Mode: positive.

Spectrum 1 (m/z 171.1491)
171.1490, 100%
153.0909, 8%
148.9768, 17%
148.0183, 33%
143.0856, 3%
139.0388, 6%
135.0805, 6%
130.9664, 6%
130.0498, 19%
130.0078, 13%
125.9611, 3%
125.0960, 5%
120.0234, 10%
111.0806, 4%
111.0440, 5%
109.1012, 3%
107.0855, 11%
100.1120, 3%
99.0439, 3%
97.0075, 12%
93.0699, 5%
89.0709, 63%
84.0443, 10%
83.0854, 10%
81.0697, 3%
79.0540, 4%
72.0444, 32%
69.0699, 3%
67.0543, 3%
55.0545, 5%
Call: Ion C9H19N2O+, likely [M+H]+ of C9H18N2O; structure open. A better scan would help confirm this. Elutes at 4.2 min.
Assigned peaks: 55.0545 = C4H7+; 67.0543 = C5H7+; 69.0699 = C5H9+; 72.0444 = C3H6NO+; 79.0540 = C6H7+; 81.0697 = C6H9+; 83.0854 = C6H11+; 84.0443 = C4H6NO+; 89.0709 = C3H9N2O+; 93.0699 = C7H9+; 100.1120 = C6H14N+; 107.0855 = C8H11+; 109.1012 = C8H13+; 111.0806 = C7H11O+; 125.0960 = C8H13O+; 171.1490 = precursor

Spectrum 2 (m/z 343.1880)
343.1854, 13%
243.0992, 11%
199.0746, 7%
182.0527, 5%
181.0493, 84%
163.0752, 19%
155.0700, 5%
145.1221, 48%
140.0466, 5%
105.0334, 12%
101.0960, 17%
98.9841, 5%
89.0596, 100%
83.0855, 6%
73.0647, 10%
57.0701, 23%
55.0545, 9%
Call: Ion formula probably C14H32O7P+. This spectrum alone may not be enough to confirm it. Elutes at 4.2 min.
Ranked candidates for C14H31O7P [M+H]+: bis(2-butoxyethyl) 2-hydroxyethyl phosphate, CCCCOCCOP(=O)(OCCO)OCCOCCCC, p=12%; something else, p=88%
Assigned peaks: 55.0545 = C4H7+; 57.0701 = C4H9+; 73.0647 = C4H9O+; 83.0855 = C6H11+; 89.0596 = C4H9O2+; 98.9841 = H4O4P+; 101.0960 = C6H13O+; 105.0334 = C7H5O+; 145.1221 = C8H17O2+; 155.0700 = C8H11O3+; 163.0752 = C10H11O2+; 243.0992 = C8H20O6P+; 343.1854 = precursor

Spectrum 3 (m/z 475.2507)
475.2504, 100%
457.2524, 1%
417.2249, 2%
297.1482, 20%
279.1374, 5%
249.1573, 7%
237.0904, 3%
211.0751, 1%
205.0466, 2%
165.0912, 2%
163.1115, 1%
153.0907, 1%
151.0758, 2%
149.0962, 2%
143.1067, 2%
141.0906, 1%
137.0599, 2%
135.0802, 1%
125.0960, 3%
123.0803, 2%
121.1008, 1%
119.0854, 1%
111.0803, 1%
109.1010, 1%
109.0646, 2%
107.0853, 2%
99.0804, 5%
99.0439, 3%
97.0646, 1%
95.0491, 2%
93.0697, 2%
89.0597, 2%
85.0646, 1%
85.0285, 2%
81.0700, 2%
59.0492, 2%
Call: Ion formula probably C21H40NaO10+. Another ion of the same compound would help confirm this. Elutes at 4.2 min.

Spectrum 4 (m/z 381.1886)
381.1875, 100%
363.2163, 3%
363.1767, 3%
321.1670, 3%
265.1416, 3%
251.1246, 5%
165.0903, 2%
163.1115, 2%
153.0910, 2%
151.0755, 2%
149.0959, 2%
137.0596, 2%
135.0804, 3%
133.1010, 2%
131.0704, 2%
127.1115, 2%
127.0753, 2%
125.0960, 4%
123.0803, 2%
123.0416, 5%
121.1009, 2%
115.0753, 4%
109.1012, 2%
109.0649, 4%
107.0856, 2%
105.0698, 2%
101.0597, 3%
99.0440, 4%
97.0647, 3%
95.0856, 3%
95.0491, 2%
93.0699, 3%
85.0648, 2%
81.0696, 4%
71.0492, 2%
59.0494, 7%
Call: Precursor loses C2H4O2 to 321.1670. Fragments with one fitting formula: 163.1115 C11H15O+, 153.0910 C9H13O2+, 151.0755 C9H11O2+, 149.0959 C10H13O+, 135.0804 C9H11O+, 133.1010 C10H13+, 131.0704 C6H11O3+, 127.1115 C8H15O+, 127.0753 C7H11O2+, 125.0960 C8H13O+, 123.0803 C8H11O+, 121.1009 C9H13+, 115.0753 C6H11O2+, 109.1012 C8H13+, 109.0649 C7H9O+, 107.0856 C8H11+, 105.0698 C8H9+, 101.0597 C5H9O2+, 99.0440 C5H7O2+, 97.0647 C6H9O+, 95.0856 C7H11+, 95.0491 C6H7O+, 93.0699 C7H9+, 85.0648 C5H9O+, 81.0696 C6H9+, 71.0492 C4H7O+, 59.0494 C3H7O+. Formula candidates: C18H30NaO7+ 0.45. Elutes at 4.2 min.

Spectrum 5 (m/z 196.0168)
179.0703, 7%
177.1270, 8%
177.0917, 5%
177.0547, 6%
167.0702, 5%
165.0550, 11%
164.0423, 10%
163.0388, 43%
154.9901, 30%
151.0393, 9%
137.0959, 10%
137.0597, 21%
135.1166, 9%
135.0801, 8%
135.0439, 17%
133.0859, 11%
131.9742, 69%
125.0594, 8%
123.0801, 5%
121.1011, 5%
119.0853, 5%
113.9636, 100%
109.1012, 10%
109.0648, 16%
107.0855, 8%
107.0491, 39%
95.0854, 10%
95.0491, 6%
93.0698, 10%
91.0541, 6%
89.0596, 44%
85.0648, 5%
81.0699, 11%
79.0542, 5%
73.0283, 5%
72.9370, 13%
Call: Probably not a sample metabolite as such: iron adduct ion, FeC6H10N3O+. Elutes at 4.2 min.

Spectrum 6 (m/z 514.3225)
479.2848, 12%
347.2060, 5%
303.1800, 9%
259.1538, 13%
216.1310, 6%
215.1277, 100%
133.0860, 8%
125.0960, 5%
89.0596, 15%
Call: Ion C23H48NO11+, likely [M+NH4]+ of C23H44O11; structure open. Elutes at 4.2 min.
Ranked candidates for C23H44O11 [M+NH4]+: O=C(O)CCCCCCCC(=O)OCCOCCOCCOCCOCCOCCOCCO (in silico), p=15%; O=C(CCCCCCCC(=O)OCCOCCOCCOCCO)OCCOCCOCCO (in silico), p=7%; something else, p=78%
Assigned peaks: 89.0596 = C4H9O2+; 125.0960 = C8H13O+; 133.0860 = C6H13O3+; 215.1277 = C11H19O4+; 259.1538 = C13H23O5+; 479.2848 = C23H43O10+

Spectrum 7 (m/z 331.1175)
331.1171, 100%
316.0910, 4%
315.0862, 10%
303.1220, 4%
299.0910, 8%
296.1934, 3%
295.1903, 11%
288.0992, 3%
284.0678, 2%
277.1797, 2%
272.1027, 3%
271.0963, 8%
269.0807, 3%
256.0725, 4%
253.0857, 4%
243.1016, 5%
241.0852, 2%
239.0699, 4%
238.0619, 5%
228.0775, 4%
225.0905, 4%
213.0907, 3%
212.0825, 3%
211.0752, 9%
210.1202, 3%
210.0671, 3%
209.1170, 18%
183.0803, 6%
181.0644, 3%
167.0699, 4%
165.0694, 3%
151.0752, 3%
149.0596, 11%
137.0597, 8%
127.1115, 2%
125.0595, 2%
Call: Ion C18H19O6+, likely [M+H]+ of C18H18O6; structure open. Elutes at 4.2 min.
Assigned peaks: 125.0595 = C7H9O2+; 137.0597 = C8H9O2+; 149.0596 = C9H9O2+; 151.0752 = C9H11O2+; 165.0694 = C13H9+; 167.0699 = C9H11O3+; 181.0644 = C13H9O+; 183.0803 = C13H11O+; 210.0671 = C14H10O2+•; 211.0752 = C14H11O2+; 212.0825 = C14H12O2+•; 213.0907 = C14H13O2+; 225.0905 = C15H13O2+; 228.0775 = C14H12O3+•; 238.0619 = C15H10O3+•; 239.0699 = C15H11O3+; 241.0852 = C15H13O3+; 243.1016 = C15H15O3+; 253.0857 = C16H13O3+; 256.0725 = C15H12O4+•; 269.0807 = C16H13O4+; 271.0963 = C16H15O4+; 284.0678 = C16H12O5+•; 288.0992 = C16H16O5+•; 299.0910 = C17H15O5+; 303.1220 = C17H19O5+; 315.0862 = C17H15O6+; 331.1171 = precursor

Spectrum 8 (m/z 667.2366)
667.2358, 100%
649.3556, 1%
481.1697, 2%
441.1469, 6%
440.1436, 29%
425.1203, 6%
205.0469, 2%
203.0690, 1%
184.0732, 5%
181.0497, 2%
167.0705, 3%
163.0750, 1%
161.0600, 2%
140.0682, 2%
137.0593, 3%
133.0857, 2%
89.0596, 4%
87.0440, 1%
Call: [M+Na]+ of C33H40O13; a weak lead is COc1cc(C(O)C(CO)Oc2c(OC)cc(C3OCC4C(c5cc(OC)c(O)c(OC)c5)OCC34)cc2OC)cc(OC)c1O or something close to it. Likely class: Furanoid lignans. Elutes at 4.2 min.
Ranked candidates for C33H40O13 [M+Na]+: COc1cc(C(O)C(CO)Oc2c(OC)cc(C3OCC4C(c5cc(OC)c(O)c(OC)c5)OCC34)cc2OC)cc(OC)c1O, p=32%; COc1cc(C2OCC3C(c4cc(OC)c(OC(CO)C(O)c5ccc(OC)c(O)c5OC)c(OC)c4)OCC23)cc(OC)c1O, p=21%; something else, p=47%
Assigned peaks: 87.0440 = C4H7O2+; 89.0596 = C4H9O2+; 133.0857 = C6H13O3+; 137.0593 = C8H9O2+; 161.0600 = C10H9O2+; 163.0750 = C10H11O2+; 167.0705 = C9H11O3+; 181.0497 = C9H9O4+; 184.0732 = C9H12O4+•; 205.0469 = C9H10NaO4+; 425.1203 = C21H22NaO8+; 440.1436 = C22H25NaO8+•; 481.1697 = C23H29O11+; 667.2358 = precursor

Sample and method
Source given for the study: built environment
MS platform: Q Exactive
Study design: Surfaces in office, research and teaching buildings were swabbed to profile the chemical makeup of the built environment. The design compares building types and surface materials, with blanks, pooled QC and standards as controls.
Run details: extract: 50% ethanol; setting: office building; method: C18 positive ESI Q Exactive Plus; surface location: floor_addIfOfficeOrLab; material: cloth surface swab
Study: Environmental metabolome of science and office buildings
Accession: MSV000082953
